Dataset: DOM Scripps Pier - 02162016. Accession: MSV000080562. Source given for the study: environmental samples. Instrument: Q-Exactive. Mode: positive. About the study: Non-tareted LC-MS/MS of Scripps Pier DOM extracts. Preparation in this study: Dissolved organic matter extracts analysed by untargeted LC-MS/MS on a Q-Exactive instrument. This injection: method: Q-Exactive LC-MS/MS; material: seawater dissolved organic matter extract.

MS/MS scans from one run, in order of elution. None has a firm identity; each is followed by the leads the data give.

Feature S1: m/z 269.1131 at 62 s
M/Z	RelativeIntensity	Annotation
123.0439	24	C7H7O2+ (loss of C5H10N2O3)
135.0809	23	C9H11O+ (loss of C3H6N2O4)
137.0461	293
162.0916	18	C10H12NO+ (loss of C2H5NO4)
164.0706	24	C9H10NO2+ (loss of C3H7NO3)
177.0539	25
179.0830	25
205.0984	27	C11H13N2O2+ (loss of CH2O2 + H2O)
209.0933	38	C10H13N2O3+ (loss of C2H4O2)
215.0831	22
223.0734	41
223.1082	46	C11H15N2O3+ (loss of CH2O2)
224.0560	26	C10H10NO5+ (loss of C2H7N)
224.0918	33	C11H14NO4+ (loss of CH3NO)
225.0881	39	C10H13N2O4+ (loss of C2H4O)
233.0927	97	C12H13N2O3+ (loss of 2 H2O)
251.0686	38
251.1035	299	C12H15N2O4+ (loss of H2O)
251.1410	39
252.0516	20
252.0823	23
269.1138	999	C12H17N2O5+ precursor
Annotation: Best ion formula, uncertain: C12H17N2O5+. (p = 0.84)

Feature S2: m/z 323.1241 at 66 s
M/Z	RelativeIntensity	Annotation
105.0700	22	C8H9+
111.0443	26	C6H7O2+
123.0823	18
138.0543	20	C7H8NO2+ (loss of C8H11NO4)
145.0651	21	C10H9O+ (loss of C5H10N2O5)
150.0555	23	C8H8NO2+ (loss of C7H11NO4)
159.0800	18	C11H11O+ (loss of C4H8N2O5)
163.0764	25	C10H11O2+ (loss of C5H8N2O4)
188.1074	23	C12H14NO+ (loss of C3H5NO5)
218.1168	20
244.0980	20	C14H14NO3+ (loss of CH5NO3)
259.1070	33	C14H15N2O3+ (loss of CH2O2 + H2O)
261.1245	66	C14H17N2O3+ (loss of CH2O3)
277.0807	32
277.1181	98	C14H17N2O4+ (loss of CH2O2)
277.1488	30
279.1339	30	C14H19N2O4+ (loss of CO2)
305.0368	18
305.0733	131
305.1129	268	C15H17N2O5+ (loss of H2O)
306.1010	26
323.1242	999	C15H19N2O6+ precursor
Annotation: Ion C15H19N2O6+, likely [M+H]+ of C15H18N2O6; structure open. (p = 0.81)

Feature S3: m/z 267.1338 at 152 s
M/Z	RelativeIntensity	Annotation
95.0493	31	C6H7O+ (loss of C7H12N2O3)
103.0390	35	C4H7O3+ (loss of C9H12N2O)
105.0699	25	C8H9+ (loss of C5H10N2O4)
138.0913	26	C8H12NO+ (loss of C5H7NO3)
147.0804	25	C10H11O+ (loss of C3H8N2O3)
159.0799	21	C11H11O+ (loss of C2H8N2O3)
161.0960	23	C11H13O+ (loss of C2H6N2O3)
166.0871	22	C9H12NO2+ (loss of C4H7NO2)
166.1234	25	C10H16NO+ (loss of C3H3NO3)
175.0757	30	C11H11O2+ (loss of C2H8N2O2)
179.0824	25	C9H11N2O2+ (loss of C4H8O2)
203.0687	21
204.1024	56	C12H14NO2+ (loss of CH5NO2)
221.0800	32
221.1300	34
222.1131	26	C12H16NO3+ (loss of CH3NO)
231.1128	95	C13H15N2O2+ (loss of 2 H2O)
235.1084	30	C12H15N2O3+ (loss of CH4O)
249.0900	100
249.1237	347	C13H17N2O3+ (loss of H2O)
250.1083	29	C13H16NO4+ (loss of NH3)
267.1341	999	C13H19N2O4+ precursor
Annotation: Ion formula C13H19N2O4+; adduct and structure open. This scan alone may not settle the call. (p = 0.90)

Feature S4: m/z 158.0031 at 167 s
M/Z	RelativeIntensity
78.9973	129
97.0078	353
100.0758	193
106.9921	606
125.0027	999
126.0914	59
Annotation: No confident formula. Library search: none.

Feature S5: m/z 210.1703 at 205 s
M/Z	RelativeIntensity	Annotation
99.0807	50	C6H11O+ (loss of C3H13NO3)
117.0912	999	C6H13O2+ (loss of C3H11NO2)
150.0912	54
151.0396	45
164.0703	100
164.1075	115
166.0498	182
175.1333	108	C9H19O3+ (loss of H2O + NH3)
178.0861	108
192.0121	51
192.0655	107
192.1017	259
193.1441	431	C9H21O4+ (loss of NH3)
Annotation: Ion C9H24NO4+, likely [M+NH4]+ of C9H20O4; structure open. Likely class: Organooxygen compounds. This scan alone may not settle the call. (p = 0.89)

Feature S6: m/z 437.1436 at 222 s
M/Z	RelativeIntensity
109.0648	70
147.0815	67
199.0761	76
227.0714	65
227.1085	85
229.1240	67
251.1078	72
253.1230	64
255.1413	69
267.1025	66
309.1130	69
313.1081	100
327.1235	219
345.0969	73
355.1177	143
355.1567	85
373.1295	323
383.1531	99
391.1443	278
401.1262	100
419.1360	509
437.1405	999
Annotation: Fragments with one fitting formula: 109.0648 C7H9O+. No confident formula. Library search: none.

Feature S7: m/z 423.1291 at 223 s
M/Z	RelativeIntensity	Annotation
211.1117	192	C15H15O+
213.0921	233	C14H13O2+
215.1075	181	C14H15O2+
253.1222	231	C17H17O2+ (loss of C3H6O8)
269.1172	202	C17H17O3+ (loss of C3H6O7)
271.0965	189	C16H15O4+ (loss of C4H8O6)
285.1120	521	C17H17O4+ (loss of C3H6O6)
299.1286	181	C18H19O4+ (loss of C2H4O6)
313.1084	274	C18H17O5+ (loss of C2H6O5)
331.1198	260	C18H19O6+ (loss of C2H4O4)
341.1029	539	C19H17O6+ (loss of CH6O4)
341.1399	541
359.1115	834	C19H19O7+ (loss of CH2O2 + H2O)
359.1552	203
365.1644	187
369.1358	224
377.1241	270	C19H21O8+ (loss of CH2O2)
387.1063	433	C20H19O8+ (loss of 2 H2O)
387.1483	277
405.1151	999
405.1631	610
406.1570	206
Annotation: Best ion formula, uncertain: C20H23O10+. This scan alone may not settle the call. (p = 0.80)

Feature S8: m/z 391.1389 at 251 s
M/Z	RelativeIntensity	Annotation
149.0237	999	C8H5O3+
167.0342	104	C8H7O4+
299.0653	103
327.1229	92	C19H19O5+ (loss of CH2O2 + H2O)
333.1523	241
345.1366	89
373.1333	135
373.1712	80
Annotation: Best ion formula, uncertain: C20H23O8+. This ion alone may not settle the call. (p = 0.74)

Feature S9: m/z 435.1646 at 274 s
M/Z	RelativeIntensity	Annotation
93.0700	65	C7H9+
95.0496	63	C6H7O+
119.0855	56	C9H11+
145.1012	56	C11H13+
147.0810	79	C10H11O+
187.1117	79	C13H15O+
189.0921	80	C12H13O2+
251.1064	65	C17H15O2+ (loss of C5H12O7)
279.1354	54
283.1323	73	C18H19O3+ (loss of C4H8O6)
297.1128	66	C18H17O4+ (loss of C4H10O5)
297.1467	60
315.1612	53
325.1427	75	C20H21O4+ (loss of C2H6O5)
353.1385	90	C21H21O5+ (loss of CH6O4)
355.1554	71	C21H23O5+ (loss of CH4O4)
371.1522	248
389.1634	69
399.1461	108	C22H23O7+ (loss of 2 H2O)
417.1093	57
417.1601	328
435.1668	999	C22H27O9+ precursor
Annotation: Best ion formula, uncertain: C22H27O9+. (p = 0.62)

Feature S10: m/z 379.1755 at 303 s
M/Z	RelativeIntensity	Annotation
89.0600	253	C4H9O2+
133.0861	193	C6H13O3+
185.0715	299
213.1278	129	C15H17O+ (loss of C5H10O6)
227.1074	149	C15H15O2+ (loss of C5H12O5)
229.1232	125	C15H17O2+ (loss of C5H10O5)
231.0773	553
241.1221	146	C16H17O2+ (loss of C4H10O5)
255.1021	134
255.1386	125	C17H19O2+ (loss of C3H8O5)
269.1176	246	C17H17O3+ (loss of C3H10O4)
269.1535	160	C18H21O2+ (loss of C2H6O5)
271.1345	143	C17H19O3+ (loss of C3H8O4)
287.1282	185	C17H19O4+ (loss of C3H8O3)
297.1483	153	C19H21O3+ (loss of CH6O4)
315.1226	312	C18H19O5+ (loss of C2H8O2)
315.1595	284	C19H23O4+ (loss of CH2O2 + H2O)
333.1336	169	C18H21O6+ (loss of C2H6O)
343.1562	171	C20H23O5+ (loss of 2 H2O)
361.1318	329
361.1677	364
379.1758	999	C20H27O7+ precursor
Annotation: Ion C20H27O7+, likely [M+H]+ of C20H26O7; structure open. (p = 0.91)

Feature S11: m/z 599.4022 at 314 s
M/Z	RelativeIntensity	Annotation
96.0809	122	C6H10N+
114.0916	999	C6H12NO+
209.1654	216	C12H21N2O+
227.1756	123	C12H23N2O2+
228.1601	937	C12H22NO3+
245.1859	172	C12H25N2O3+
322.2488	66	C18H32N3O2+
323.2358	42
340.2590	93	C18H34N3O3+
341.2445	772	C18H33N2O4+
358.2711	108	C18H36N3O4+
453.3471	40	C29H45N2O2+ (loss of CH10N2O6)
454.3289	627	C24H44N3O5+ (loss of C6H11NO3)
468.3098	57
581.3919	351	C30H53N4O7+ (loss of H2O)
599.4035	739	C30H55N4O8+ precursor
Annotation: Tentatively O=C(O)CCCCCNC(=O)CCCCCNC(=O)CCCCCNC(=O)CCCCCNC(=O)CCCCC(=O)O (C30H54N4O8, [M+H]+). Likely class: Fatty Acyls. (p = 0.52).
Chance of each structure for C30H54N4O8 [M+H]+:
- 0.52 O=C(O)CCCCCNC(=O)CCCCCNC(=O)CCCCCNC(=O)CCCCCNC(=O)CCCCC(=O)O
- 0.48 none of these

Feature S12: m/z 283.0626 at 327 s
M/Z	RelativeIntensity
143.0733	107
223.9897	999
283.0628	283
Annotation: Best ion formula, uncertain: C13H18BrN2+. The selected precursor is its M+2 isotope peak.

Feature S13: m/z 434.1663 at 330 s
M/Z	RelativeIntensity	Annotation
84.0445	57	C4H6NO+
110.0603	744	C6H8NO+
111.0443	365	C6H7O2+
152.0709	868	C8H10NO2+
153.0544	276	C8H9O3+
170.0815	212	C8H12NO3+
187.1126	44	C13H15O+
188.0922	47	C8H14NO4+
212.0921	337	C10H14NO4+
230.1029	437	C10H16NO5+
248.1135	70	C10H18NO6+ (loss of C8H10O5)
272.1122	750	C12H18NO6+ (loss of C6H10O5)
290.1235	294	C12H20NO7+ (loss of C6H8O4)
314.1222	618
332.1344	614	C14H22NO8+ (loss of C4H6O3)
374.1450	999	C16H24NO9+ (loss of C2H4O2)
416.1748	53
Annotation: Best ion formula, uncertain: C18H28NO11+. (p = 0.75).
Chance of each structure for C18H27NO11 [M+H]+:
- 0.34 CC(=O)OCC(OC(C)=O)C(C(OC(C)=O)C(OC(C)=O)OC(C)=O)N(C)C(C)=O
- 0.11 (2-acetamido-3,4,5,6-tetraacetyloxyhexyl) acetate, CC(=O)NC(COC(C)=O)C(OC(C)=O)C(OC(C)=O)C(COC(C)=O)OC(C)=O
- 0.55 none of these

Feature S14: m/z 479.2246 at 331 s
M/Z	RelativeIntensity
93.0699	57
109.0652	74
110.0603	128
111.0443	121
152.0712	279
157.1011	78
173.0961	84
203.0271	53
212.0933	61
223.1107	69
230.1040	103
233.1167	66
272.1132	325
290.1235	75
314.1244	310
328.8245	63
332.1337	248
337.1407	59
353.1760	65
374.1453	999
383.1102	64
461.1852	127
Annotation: Fragments with one fitting formula: 157.1011 C12H13+, 152.0712 C8H10NO2+, 111.0443 C6H7O2+, 110.0603 C6H8NO+, 109.0652 C7H9O+, 93.0699 C7H9+. No confident formula. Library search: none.

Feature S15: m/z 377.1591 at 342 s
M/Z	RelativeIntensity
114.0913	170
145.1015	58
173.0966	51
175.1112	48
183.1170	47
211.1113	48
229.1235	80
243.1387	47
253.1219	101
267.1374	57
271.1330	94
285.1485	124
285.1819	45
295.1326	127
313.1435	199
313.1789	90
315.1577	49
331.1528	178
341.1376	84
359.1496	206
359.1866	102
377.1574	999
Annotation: Mass differences fit H2O to 359.1496, 2 H2O to 341.1376, CH2O2 to 331.1528, CH2O2 + H2O to 313.1435. Fragments with one fitting formula: 145.1015 C11H13+. No confident formula. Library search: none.

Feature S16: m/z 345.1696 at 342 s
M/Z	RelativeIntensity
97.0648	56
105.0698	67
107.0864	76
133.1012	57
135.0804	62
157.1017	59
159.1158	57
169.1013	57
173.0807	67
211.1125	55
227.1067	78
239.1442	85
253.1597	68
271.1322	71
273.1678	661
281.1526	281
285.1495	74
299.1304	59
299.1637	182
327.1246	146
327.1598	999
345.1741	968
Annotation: Mass differences fit H2O to 327.1598, CH2O2 to 299.1637, CH2O2 + H2O to 281.1526. Fragments with one fitting formula: 169.1013 C13H13+, 157.1017 C12H13+, 133.1012 C10H13+, 107.0864 C8H11+, 105.0698 C8H9+. No confident formula. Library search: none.

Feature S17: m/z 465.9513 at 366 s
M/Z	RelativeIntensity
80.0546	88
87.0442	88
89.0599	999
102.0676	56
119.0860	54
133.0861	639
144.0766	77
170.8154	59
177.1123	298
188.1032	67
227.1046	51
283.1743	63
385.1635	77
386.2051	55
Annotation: Fragments with one fitting formula: 144.0766 C5H10N3O2+, 133.0861 C6H13O3+, 119.0860 C9H11+, 89.0599 C4H9O2+, 87.0442 C4H7O2+. Commonly read as 133.0861 (polyethylene glycol unit), 89.0599 (polyethylene glycol unit), though other structures fit. No confident formula. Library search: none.

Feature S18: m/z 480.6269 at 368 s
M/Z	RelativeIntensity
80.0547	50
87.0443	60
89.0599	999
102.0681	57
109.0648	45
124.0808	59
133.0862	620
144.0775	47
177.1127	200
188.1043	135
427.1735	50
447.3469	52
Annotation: Fragments with one fitting formula: 133.0862 C6H13O3+, 89.0599 C4H9O2+, 87.0443 C4H7O2+. Commonly read as 133.0862 (polyethylene glycol unit), 89.0599 (polyethylene glycol unit), though other structures fit. No confident formula. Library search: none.

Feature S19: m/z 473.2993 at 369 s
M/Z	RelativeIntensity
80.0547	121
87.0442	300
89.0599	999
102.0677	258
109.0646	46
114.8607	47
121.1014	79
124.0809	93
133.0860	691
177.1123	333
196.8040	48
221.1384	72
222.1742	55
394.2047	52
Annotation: Fragments with one fitting formula: 121.1014 C9H13+, 89.0599 C4H9O2+, 87.0442 C4H7O2+. Commonly read as 89.0599 (polyethylene glycol unit), though other structures fit. No confident formula. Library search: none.

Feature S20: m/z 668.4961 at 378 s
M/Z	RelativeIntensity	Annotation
96.0808	102	C6H10N+
113.1081	43	C6H13N2+
114.0916	999	C6H12NO+
209.1649	118	C12H21N2O+
227.1768	132	C12H23N2O2+
228.1597	603	C12H22NO3+
245.1860	136	C12H25N2O3+
322.2489	147	C18H32N3O2+
340.2600	57	C18H34N3O3+
341.2442	458	C18H33N2O4+
358.2700	169	C18H36N3O4+
453.3437	49	C24H45N4O4+
454.3285	159	C24H44N3O5+
471.3528	56	C24H47N4O5+ (loss of C11H19NO2)
567.4113	135	C30H55N4O6+ (loss of C5H11NO)
650.4850	152	C35H64N5O6+ (loss of H2O)
668.4958	894	C35H66N5O7+ precursor
Annotation: Ion C35H66N5O7+, likely [M+H]+ of C35H65N5O7; structure open. (p = 0.73).
Chance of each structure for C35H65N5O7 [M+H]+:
- 0.07 CCCCC(=O)NCCCCCC(=O)NCCCCCC(=O)NCCCCCC(=O)NCCCCCC(=O)NCCCCCC(=O)O (in silico)
- 0.03 CC(C)CC(=O)NCCCCCC(=O)NCCCCCC(=O)NCCCCCC(=O)NCCCCCC(=O)NCCCCCC(=O)O (in silico)
- 0.90 none of these

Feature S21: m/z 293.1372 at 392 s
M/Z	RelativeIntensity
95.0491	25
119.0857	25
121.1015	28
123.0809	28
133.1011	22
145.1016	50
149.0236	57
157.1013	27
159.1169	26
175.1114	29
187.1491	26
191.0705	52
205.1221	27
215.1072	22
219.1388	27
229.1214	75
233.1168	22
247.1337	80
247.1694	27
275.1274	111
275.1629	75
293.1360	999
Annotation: Mass differences fit H2O to 275.1274, C2H4O2 to 233.1168, CH2O2 + H2O to 229.1214. Fragments with one fitting formula: 159.1169 C12H15+, 157.1013 C12H13+, 145.1016 C11H13+, 133.1011 C10H13+, 123.0809 C8H11O+, 121.1015 C9H13+, 119.0857 C9H11+. No confident formula. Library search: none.

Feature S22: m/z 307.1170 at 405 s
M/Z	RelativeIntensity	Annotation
107.0857	97	C8H11+
109.0650	241	C7H9O+ (loss of C9H10O5)
109.1010	86	C8H13+ (loss of C8H6O6)
119.0857	108	C9H11+ (loss of C7H8O6)
145.1015	135	C11H13+ (loss of C5H6O6)
151.0760	170	C9H11O2+ (loss of C7H8O4)
161.0959	53	C11H13O+ (loss of C5H6O5)
171.1174	82	C13H15+ (loss of C3H4O6)
173.0965	49	C12H13O+ (loss of C4H6O5)
187.1113	156	C13H15O+ (loss of C3H4O5)
201.1267	86
207.1380	81	C13H19O2+ (loss of C3O4)
217.0499	999	C12H9O4+ (loss of C4H10O2)
219.1379	55	C14H19O2+ (loss of C2O4)
243.1376	125
247.1322	96
261.1477	138
271.1693	95
289.1066	417	C16H17O5+ (loss of H2O)
289.1426	205
289.1794	165
307.1161	394	C16H19O6+ precursor
Annotation: Ion C16H19O6+, likely [M+H]+ of C16H18O6; structure open. (p = 0.88)
